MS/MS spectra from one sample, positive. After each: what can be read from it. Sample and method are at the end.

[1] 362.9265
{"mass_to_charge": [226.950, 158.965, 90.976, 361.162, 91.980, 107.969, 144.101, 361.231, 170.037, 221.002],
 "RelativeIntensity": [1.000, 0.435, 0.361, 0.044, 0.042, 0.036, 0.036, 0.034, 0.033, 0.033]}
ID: Reads as inorganic or metal-containing ion. Observed at 870 s.

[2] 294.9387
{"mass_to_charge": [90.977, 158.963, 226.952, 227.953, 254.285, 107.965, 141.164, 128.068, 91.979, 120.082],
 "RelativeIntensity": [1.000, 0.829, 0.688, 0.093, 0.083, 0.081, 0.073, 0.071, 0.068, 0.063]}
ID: Reads as salt cluster ion (C4O4F6Na3+). Observed at 870 s.

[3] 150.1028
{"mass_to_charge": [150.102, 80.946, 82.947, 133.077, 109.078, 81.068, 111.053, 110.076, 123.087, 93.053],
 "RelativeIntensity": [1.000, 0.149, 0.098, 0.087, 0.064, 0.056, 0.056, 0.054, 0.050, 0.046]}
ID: Composition C8H12N3+; not identified further. This scan alone may not settle the call. Observed at 871 s.

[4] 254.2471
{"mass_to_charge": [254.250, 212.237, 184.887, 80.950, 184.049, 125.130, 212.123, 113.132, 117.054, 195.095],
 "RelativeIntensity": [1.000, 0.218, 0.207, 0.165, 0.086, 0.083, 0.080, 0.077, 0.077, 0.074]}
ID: Tentative composition C16H32NO+. This scan alone may not settle the call. Observed at 872 s.

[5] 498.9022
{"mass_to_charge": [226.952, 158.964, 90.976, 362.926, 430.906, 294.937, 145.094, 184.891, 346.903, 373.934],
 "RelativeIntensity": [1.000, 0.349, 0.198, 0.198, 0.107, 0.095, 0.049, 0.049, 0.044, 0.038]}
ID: Reads as inorganic or metal-containing ion. Observed at 872 s.

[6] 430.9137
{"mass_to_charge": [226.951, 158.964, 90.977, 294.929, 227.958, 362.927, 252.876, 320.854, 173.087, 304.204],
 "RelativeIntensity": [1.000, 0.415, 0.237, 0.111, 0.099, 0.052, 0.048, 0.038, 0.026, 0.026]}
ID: Reads as inorganic or metal-containing ion. Observed at 875 s.

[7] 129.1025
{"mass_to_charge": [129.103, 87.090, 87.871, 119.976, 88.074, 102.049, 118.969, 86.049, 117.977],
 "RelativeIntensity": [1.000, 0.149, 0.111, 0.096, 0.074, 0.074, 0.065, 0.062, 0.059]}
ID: Composition C6H13N2O+; not identified further. This scan alone may not settle the call. Observed at 876 s.

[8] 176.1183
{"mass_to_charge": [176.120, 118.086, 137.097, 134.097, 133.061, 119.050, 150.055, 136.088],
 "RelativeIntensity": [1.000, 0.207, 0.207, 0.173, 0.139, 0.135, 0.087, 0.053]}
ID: Tentative composition C10H14N3+. This scan alone may not settle the call. Observed at 876 s.

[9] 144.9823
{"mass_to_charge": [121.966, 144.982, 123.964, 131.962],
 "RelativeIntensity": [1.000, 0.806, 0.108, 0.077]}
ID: Reads as inorganic or metal-containing ion. Observed at 876 s.

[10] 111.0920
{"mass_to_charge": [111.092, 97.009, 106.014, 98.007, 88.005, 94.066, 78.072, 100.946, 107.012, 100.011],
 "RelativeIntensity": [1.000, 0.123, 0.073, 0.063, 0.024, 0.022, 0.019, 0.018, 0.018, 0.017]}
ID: Tentative composition C6H11N2+. This scan alone may not settle the call. Observed at 876 s.

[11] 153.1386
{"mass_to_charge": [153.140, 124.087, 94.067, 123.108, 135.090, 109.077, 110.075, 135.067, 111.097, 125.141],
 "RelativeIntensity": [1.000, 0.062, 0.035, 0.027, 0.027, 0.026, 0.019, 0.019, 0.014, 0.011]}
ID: Composition C9H17N2+; not identified further. This scan alone may not settle the call. Observed at 876 s.

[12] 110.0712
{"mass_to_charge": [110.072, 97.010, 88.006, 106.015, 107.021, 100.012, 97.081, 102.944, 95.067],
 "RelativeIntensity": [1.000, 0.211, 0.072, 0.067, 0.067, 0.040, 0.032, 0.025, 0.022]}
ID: C5H8N3+; most likely C5H7N3 as [M+H]+. No structure assigned. Observed at 877 s.

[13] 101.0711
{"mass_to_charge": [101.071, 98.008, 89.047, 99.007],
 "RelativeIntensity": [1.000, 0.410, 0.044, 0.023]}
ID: Composition C4H9N2O+; not identified further. This scan alone may not settle the call. Observed at 879 s.

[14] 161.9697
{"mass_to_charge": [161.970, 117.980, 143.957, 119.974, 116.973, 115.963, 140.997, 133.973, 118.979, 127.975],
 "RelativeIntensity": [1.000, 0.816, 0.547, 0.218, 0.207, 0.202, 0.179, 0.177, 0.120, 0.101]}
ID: Reads as inorganic or metal-containing ion. This scan alone may not settle the call. Observed at 880 s.

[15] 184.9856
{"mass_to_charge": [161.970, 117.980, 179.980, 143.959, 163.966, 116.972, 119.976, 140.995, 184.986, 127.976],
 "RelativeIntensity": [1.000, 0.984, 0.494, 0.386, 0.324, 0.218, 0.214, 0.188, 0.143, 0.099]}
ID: Reads as inorganic or metal-containing ion. Observed at 881 s.

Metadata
Species: Citrus sinensis
Acquired on: maXis 4G
Preparation in this study: Plant tissue extracted with ethanol; LC-MS on a Bruker maXis 4G QTOF, samples run in plates.
This injection: hlb disease rating: 2.5; genotype: rootstock: Swingle; material: Roots; health: Unclassified; strain: Valencia
Study: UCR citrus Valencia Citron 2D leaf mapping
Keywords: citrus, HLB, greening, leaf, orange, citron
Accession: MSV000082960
